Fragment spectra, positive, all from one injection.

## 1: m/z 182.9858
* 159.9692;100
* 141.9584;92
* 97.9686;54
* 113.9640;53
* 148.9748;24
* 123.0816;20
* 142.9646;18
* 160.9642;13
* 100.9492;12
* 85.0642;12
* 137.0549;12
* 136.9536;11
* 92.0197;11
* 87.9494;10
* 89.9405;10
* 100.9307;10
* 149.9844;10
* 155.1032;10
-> Reads as inorganic or metal-containing ion. Estimated probability 0.65. Eluted at 2.4 min.

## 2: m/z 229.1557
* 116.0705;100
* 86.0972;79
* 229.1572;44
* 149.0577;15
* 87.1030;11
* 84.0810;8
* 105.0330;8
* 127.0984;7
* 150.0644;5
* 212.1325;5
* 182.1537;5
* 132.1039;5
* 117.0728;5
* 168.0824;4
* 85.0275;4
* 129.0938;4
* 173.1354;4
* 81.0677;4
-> Likely formula C11H20N2O3 ([M+H]+, ion C11H21N2O3+). Class: Carboxylic acids and derivatives. A better scan would help confirm this. Estimated probability 0.90. Eluted at 2.7 min.
Peak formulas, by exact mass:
  84.0810 = C5H10N+
  86.0972 = C5H12N+
  105.0330 = C7H5O+
  116.0705 = C5H10NO2+
  229.1572 = C11H21N2O3+ precursor
Ranked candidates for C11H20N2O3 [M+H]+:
  H-Ile-Pro-OH, CCC(C)C(N)C(=O)N1CCCC1C(=O)O: 13%
  Leucylproline, CC(C)CC(N)C(=O)N1CCCC1C(=O)O: 3%
  other: 84%

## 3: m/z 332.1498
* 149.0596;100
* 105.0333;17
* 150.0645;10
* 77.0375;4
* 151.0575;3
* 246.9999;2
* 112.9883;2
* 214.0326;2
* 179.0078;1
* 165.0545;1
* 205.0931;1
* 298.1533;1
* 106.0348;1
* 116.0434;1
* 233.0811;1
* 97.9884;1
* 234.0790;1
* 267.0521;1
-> Likely Diethylene glycol dibenzoate, O=C(OCCOCCOC(=O)c1ccccc1)c1ccccc1 (C18H18O5, [M+NH4]+). A better scan would help confirm this. Estimated probability 0.85. Eluted at 2.3 min.
Peak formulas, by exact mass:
  105.0333 = C7H5O+ benzoyl
  149.0596 = C9H9O2+ (*CCOC(=O)c1ccccc1)
Ranked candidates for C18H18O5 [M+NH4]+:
  Diethylene glycol dibenzoate, O=C(OCCOCCOC(=O)c1ccccc1)c1ccccc1: 85%
  other: 15%

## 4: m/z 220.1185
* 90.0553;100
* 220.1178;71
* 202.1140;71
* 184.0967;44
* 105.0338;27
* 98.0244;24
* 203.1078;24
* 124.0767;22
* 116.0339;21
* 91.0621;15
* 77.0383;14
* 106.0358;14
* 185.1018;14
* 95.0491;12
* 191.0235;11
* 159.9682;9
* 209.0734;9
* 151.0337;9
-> Tentatively pantothenic acid, CC(C)(CO)C(O)C(=O)NCCC(=O)O (C9H17NO5, [M+H]+). Estimated probability 0.56. Eluted at 2.5 min.
Peak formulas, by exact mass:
  77.0383 = C6H5+
  90.0553 = C3H8NO2+
  95.0491 = C6H7O+
  98.0244 = C4H4NO2+
  105.0338 = C7H5O+
  116.0339 = C4H6NO3+
  124.0767 = C7H10NO+
  184.0967 = C9H14NO3+
  220.1178 = C9H18NO5+ precursor
Ranked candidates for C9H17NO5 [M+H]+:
  pantothenic acid, CC(C)(CO)C(O)C(=O)NCCC(=O)O: 56%
  Hyacinthacine c4, CC1C(O)C(O)C2C(O)C(O)C(CO)N12: 4%
  COC(=O)CNC(=O)C(O)C(C)(C)CO: 3%
  other: 37%

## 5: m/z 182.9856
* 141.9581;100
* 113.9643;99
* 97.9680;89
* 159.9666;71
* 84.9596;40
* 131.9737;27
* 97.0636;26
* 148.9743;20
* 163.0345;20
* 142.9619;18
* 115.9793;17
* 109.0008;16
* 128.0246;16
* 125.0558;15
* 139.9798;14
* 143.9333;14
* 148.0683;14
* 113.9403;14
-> Reads as inorganic or metal-containing ion. Estimated probability 0.65. Eluted at 2.3 min.

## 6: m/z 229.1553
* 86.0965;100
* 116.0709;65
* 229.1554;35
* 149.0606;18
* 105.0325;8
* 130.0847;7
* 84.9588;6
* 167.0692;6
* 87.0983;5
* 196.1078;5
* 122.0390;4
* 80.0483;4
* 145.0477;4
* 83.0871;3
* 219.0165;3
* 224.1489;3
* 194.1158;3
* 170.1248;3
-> Likely formula C11H20N2O3 ([M+H]+, ion C11H21N2O3+). Class: Carboxylic acids and derivatives. Estimated probability 0.84. Eluted at 2.6 min.
Peak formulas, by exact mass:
  86.0965 = C5H12N+
  116.0709 = C5H10NO2+
  229.1554 = C11H21N2O3+ precursor
Ranked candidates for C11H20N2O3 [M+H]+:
  H-Ile-Pro-OH, CCC(C)C(N)C(=O)N1CCCC1C(=O)O: 20%
  Leucylproline, CC(C)CC(N)C(=O)N1CCCC1C(=O)O: 17%
  other: 63%

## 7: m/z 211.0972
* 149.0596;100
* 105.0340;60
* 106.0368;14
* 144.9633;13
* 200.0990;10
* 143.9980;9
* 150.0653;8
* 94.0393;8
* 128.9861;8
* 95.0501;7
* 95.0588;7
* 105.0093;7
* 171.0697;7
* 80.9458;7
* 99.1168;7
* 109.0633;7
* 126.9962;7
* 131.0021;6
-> Likely 2-(2-Hydroxyethoxy)ethyl benzoate, O=C(OCCOCCO)c1ccccc1 (C11H14O4, [M+H]+). Class: Benzene and substituted derivatives. A better scan would help confirm this. Estimated probability 0.77. Eluted at 2.5 min.
Peak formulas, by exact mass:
  95.0501 = C6H7O+
  105.0340 = C7H5O+ benzoyl
  149.0596 = C9H9O2+ (*CCOC(=O)c1ccccc1)
Ranked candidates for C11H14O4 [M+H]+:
  2-(2-Hydroxyethoxy)ethyl benzoate, O=C(OCCOCCO)c1ccccc1: 77%
  other: 23%

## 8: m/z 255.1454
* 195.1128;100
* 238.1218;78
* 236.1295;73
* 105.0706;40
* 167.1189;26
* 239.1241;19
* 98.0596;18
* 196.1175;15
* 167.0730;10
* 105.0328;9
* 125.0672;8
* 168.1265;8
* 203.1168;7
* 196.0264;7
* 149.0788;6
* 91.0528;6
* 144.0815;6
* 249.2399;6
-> Likely formula C11H18N4O3 ([M+H]+, ion C11H19N4O3+). Eluted at 2.5 min.

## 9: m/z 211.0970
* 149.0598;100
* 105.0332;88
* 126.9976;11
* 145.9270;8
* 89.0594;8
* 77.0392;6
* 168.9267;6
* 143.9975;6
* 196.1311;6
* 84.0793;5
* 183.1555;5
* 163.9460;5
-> Likely 2-(2-Hydroxyethoxy)ethyl benzoate, O=C(OCCOCCO)c1ccccc1 (C11H14O4, [M+H]+). Class: Benzene and substituted derivatives. Estimated probability 0.73. Eluted at 2.4 min.
Peak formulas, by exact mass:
  77.0392 = C6H5+ phenyl
  89.0594 = C4H9O2+ (*CCOCCO)
  105.0332 = C7H5O+ benzoyl
  149.0598 = C9H9O2+ (*CCOC(=O)c1ccccc1)
Ranked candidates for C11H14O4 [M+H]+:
  2-(2-Hydroxyethoxy)ethyl benzoate, O=C(OCCOCCO)c1ccccc1: 73%
  other: 27%

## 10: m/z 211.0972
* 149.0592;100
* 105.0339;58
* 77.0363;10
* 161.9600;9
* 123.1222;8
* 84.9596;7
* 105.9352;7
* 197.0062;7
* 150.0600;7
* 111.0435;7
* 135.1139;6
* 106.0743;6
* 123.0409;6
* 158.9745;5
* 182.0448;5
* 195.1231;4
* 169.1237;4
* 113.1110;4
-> Likely formula C11H14O4 ([M+H]+, ion C11H15O4+). Estimated probability 0.85. Eluted at 2.3 min.
Peak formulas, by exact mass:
  105.0339 = C7H5O+
  111.0435 = C6H7O2+
  149.0592 = C9H9O2+
Ranked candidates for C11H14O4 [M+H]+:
  2-(2-Hydroxyethoxy)ethyl benzoate, O=C(OCCOCCO)c1ccccc1: 30%
  2-(methoxymethoxy)ethyl benzoate, COCOCCOC(=O)c1ccccc1: 4%
  other: 66%

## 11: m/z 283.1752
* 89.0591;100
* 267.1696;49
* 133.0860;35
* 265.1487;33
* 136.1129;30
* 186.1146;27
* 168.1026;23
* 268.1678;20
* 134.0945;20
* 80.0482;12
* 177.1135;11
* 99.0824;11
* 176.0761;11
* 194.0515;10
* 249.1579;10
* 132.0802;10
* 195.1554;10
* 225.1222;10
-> Tentatively Hexaethylene glycol, OCCOCCOCCOCCOCCOCCO (C12H26O7, [M+H]+). Eluted at 2.7 min.

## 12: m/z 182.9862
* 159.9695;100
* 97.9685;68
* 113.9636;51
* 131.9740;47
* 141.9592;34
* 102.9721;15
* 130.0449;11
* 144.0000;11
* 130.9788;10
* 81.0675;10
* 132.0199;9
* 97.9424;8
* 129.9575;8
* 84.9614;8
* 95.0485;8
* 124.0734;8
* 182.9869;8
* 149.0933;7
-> Reads as inorganic or metal-containing ion. Estimated probability 0.80. Eluted at 2.3 min.

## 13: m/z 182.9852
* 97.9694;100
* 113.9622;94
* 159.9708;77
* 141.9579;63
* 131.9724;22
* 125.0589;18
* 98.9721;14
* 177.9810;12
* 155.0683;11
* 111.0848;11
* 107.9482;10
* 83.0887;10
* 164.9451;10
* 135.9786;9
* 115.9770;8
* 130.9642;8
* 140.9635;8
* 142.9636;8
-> Reads as inorganic or metal-containing ion. Estimated probability 0.80. Eluted at 2.4 min.

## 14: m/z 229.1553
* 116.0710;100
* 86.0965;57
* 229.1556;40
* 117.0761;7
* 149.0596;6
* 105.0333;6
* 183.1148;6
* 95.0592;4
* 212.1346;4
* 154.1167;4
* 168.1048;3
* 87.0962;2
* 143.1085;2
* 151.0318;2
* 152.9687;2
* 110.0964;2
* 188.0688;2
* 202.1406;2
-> [M+H]+ of C11H20N2O3; a weak lead is H-Ile-Pro-OH, CCC(C)C(N)C(=O)N1CCCC1C(=O)O or something close to it. A better scan would help confirm this. Estimated probability 0.54. Eluted at 2.6 min.
Peak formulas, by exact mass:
  86.0965 = C5H12N+
  105.0333 = C7H5O+
  116.0710 = C5H10NO2+
  229.1556 = C11H21N2O3+ precursor
Ranked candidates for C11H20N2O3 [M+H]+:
  H-Ile-Pro-OH, CCC(C)C(N)C(=O)N1CCCC1C(=O)O: 13%
  Leucylproline, CC(C)CC(N)C(=O)N1CCCC1C(=O)O: 8%
  other: 79%

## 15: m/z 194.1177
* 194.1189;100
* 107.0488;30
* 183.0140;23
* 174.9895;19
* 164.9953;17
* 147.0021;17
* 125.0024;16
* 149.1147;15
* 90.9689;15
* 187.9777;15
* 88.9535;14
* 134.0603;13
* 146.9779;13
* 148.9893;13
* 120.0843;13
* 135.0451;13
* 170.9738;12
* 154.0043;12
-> Likely formula C11H15NO2 ([M+H]+, ion C11H16NO2+). Much of the strong signal is not assigned to this ion. Eluted at 2.4 min.

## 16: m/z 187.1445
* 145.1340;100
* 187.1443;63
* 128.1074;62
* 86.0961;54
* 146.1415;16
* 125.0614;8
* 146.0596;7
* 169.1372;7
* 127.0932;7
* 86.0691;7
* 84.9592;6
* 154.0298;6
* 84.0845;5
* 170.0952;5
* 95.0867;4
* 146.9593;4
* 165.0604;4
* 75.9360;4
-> [M+H]+ of C9H18N2O2; a weak lead is N-(5-acetamidopentyl)acetamide, CC(=O)NCCCCCNC(C)=O or something close to it. A better scan would help confirm this. Estimated probability 0.54. Eluted at 2.6 min.
Peak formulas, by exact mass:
  86.0961 = C5H12N+
  128.1074 = C7H14NO+
  145.1340 = C7H17N2O+
  187.1443 = C9H19N2O2+ precursor
Ranked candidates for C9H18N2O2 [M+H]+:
  N-(5-acetamidopentyl)acetamide, CC(=O)NCCCCCNC(C)=O: 39%
  other: 61%

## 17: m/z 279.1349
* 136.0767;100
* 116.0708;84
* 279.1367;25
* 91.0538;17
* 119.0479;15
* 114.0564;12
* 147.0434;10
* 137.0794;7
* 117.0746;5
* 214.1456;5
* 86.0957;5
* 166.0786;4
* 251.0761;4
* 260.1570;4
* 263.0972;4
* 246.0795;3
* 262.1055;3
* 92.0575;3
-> [M+H]+ of C14H18N2O4; a weak lead is tyrosyl-proline, NC(Cc1ccc(O)cc1)C(=O)N1CCCC1C(=O)O or something close to it. A better scan would help confirm this. Estimated probability 0.60. Eluted at 2.6 min.
Peak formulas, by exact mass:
  86.0957 = C5H12N+
  91.0538 = C7H7+
  116.0708 = C5H10NO2+
  136.0767 = C8H10NO+
  147.0434 = C9H7O2+
  279.1367 = C14H19N2O4+ precursor
Ranked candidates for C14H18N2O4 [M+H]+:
  tyrosyl-proline, NC(Cc1ccc(O)cc1)C(=O)N1CCCC1C(=O)O: 35%
  other: 65%

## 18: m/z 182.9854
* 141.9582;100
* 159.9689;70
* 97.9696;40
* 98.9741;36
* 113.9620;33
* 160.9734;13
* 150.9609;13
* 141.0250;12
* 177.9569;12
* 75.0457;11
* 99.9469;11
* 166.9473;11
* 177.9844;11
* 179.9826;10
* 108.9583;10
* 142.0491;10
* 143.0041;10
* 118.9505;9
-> Reads as inorganic or metal-containing ion. Estimated probability 0.65. Eluted at 2.4 min.

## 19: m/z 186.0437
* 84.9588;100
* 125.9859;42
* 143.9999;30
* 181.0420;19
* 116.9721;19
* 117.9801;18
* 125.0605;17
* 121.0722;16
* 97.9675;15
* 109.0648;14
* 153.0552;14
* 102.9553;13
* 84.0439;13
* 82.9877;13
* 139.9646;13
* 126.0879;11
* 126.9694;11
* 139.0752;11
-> Precursor loses C3H9N to 126.9694, C5H8 to 117.9801. Fragments with one fitting formula: 125.0605 C7H9O2+, 109.0648 C7H9O+, 84.0439 C4H6NO+. Eluted at 2.3 min.

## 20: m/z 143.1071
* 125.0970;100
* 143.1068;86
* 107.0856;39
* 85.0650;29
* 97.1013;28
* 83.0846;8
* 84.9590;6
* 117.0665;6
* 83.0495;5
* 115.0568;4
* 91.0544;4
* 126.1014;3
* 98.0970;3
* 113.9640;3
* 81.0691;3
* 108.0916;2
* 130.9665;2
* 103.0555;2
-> Likely formula C8H14O2 ([M+H]+, ion C8H15O2+). Estimated probability 0.77. Eluted at 2.7 min.
Peak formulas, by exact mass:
  83.0495 = C5H7O+
  85.0650 = C5H9O+
  97.1013 = C7H13+
  107.0856 = C8H11+
  125.0970 = C8H13O+
  143.1068 = C8H15O2+ precursor

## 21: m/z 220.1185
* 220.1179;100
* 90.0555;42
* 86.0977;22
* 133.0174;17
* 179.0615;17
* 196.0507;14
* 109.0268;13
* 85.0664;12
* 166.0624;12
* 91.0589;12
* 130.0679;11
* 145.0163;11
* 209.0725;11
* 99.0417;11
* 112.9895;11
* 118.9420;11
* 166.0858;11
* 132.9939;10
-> Tentatively pantothenic acid, CC(C)(CO)C(O)C(=O)NCCC(=O)O (C9H17NO5, [M+H]+). Eluted at 2.5 min.

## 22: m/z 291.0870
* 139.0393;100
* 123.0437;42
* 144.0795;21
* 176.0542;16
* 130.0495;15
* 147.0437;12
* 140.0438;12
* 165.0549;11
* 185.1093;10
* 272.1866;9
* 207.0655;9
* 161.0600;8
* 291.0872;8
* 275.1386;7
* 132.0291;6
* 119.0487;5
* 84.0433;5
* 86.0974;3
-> [M+H]+ of C15H14O6; probably epicatechin, Oc1cc(O)c2c(c1)OC(c1ccc(O)c(O)c1)C(O)C2 or a near isomer. Estimated probability 0.77. Eluted at 2.7 min.
Peak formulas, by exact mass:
  119.0487 = C8H7O+
  123.0437 = C7H7O2+
  139.0393 = C7H7O3+
  147.0437 = C9H7O2+
  161.0600 = C10H9O2+
  165.0549 = C9H9O3+
  207.0655 = C11H11O4+
  291.0872 = C15H15O6+ precursor
Ranked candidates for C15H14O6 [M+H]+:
  epicatechin, Oc1cc(O)c2c(c1)OC(c1ccc(O)c(O)c1)C(O)C2: 48%
  Oc1cc(O)c(CC2OC2c2ccc(O)c(O)c2)c(O)c1: 10%
  other: 42%

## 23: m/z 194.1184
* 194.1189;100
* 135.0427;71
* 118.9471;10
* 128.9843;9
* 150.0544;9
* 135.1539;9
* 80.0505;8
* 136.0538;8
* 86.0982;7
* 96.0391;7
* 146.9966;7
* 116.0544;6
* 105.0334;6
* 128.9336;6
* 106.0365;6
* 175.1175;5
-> Composition C11H16NO2+; not identified further. A better scan would help confirm this. Eluted at 2.5 min.

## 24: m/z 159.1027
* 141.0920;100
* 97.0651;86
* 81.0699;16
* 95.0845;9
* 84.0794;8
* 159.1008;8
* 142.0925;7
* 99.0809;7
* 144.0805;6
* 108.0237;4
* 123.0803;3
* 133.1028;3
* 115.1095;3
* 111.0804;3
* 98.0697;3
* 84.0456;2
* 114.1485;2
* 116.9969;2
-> Likely formula C8H14O3 ([M+H]+, ion C8H15O3+). A better scan would help confirm this. Estimated probability 0.83. Eluted at 2.7 min.
Peak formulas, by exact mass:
  81.0699 = C6H9+
  97.0651 = C6H9O+
  99.0809 = C6H11O+
  141.0920 = C8H13O2+
  159.1008 = C8H15O3+ precursor

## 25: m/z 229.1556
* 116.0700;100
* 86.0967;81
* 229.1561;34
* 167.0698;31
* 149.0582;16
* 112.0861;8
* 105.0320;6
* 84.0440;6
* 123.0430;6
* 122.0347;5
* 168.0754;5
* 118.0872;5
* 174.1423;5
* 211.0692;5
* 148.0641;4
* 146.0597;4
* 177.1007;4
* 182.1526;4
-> Likely formula C11H20N2O3 ([M+H]+, ion C11H21N2O3+). Class: Carboxylic acids and derivatives. Estimated probability 0.90. Eluted at 2.6 min.
Peak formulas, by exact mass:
  84.0440 = C4H6NO+
  86.0967 = C5H12N+
  116.0700 = C5H10NO2+
  118.0872 = C5H12NO2+
  229.1561 = C11H21N2O3+ precursor
Ranked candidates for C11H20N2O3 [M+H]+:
  H-Ile-Pro-OH, CCC(C)C(N)C(=O)N1CCCC1C(=O)O: 14%
  Leucylproline, CC(C)CC(N)C(=O)N1CCCC1C(=O)O: 14%
  other: 72%

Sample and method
Organism: Homo sapiens
Acquired on: maXis
Preparation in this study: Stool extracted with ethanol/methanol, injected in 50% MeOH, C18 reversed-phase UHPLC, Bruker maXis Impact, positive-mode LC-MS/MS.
Recent antibiotic use: <1 month
Extract: ethanol extraction
Material: stool
Project: CMI - UVA Fecal Metabolomics 10.11.2018
